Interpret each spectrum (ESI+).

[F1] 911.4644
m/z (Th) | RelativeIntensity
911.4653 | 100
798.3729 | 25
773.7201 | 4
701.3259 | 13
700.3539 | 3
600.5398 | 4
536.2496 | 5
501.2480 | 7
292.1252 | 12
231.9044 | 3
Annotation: [M+Na]+ of C46H64N8O10; a weak lead is CCC(C)C(NC(=O)C1CCCN1C(=O)CNC(=O)C1CCCN1C(=O)C(Cc1ccccc1)NC(=O)C1CCCN1C(=O)C(Cc1ccc(O)cc1)NC(=O)C(N)C(C)C)C(=O)O or something close to it. Likely class: Carboxylic acids and derivatives. A better scan would help confirm this. It comes off at 3.2 min.
Chance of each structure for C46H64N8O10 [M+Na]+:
- CCC(C)C(NC(=O)C1CCCN1C(=O)CNC(=O)C1CCCN1C(=O)C(Cc1ccccc1)NC(=O)C1CCCN1C(=O)C(Cc1ccc(O)cc1)NC(=O)C(N)C(C)C)C(=O)O (52%)
- none of these (48%)

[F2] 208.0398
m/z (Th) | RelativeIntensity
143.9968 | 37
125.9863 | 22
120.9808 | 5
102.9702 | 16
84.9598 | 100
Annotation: Probably not a sample metabolite as such: calcium adduct ion, CaC7H10N3O2+. It comes off at 3.7 min.

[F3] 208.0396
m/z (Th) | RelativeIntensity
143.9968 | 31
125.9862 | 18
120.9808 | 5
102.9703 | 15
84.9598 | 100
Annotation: Probably not a sample metabolite as such: calcium adduct ion, CaC7H10N3O2+. It comes off at 3.8 min.

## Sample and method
The study covers: Pseudomonas, Bacillus
Instrument: Q Exactive
Medium: LB agar
Time: 24 h
Study: Pseud Bac timecourse 2
Repository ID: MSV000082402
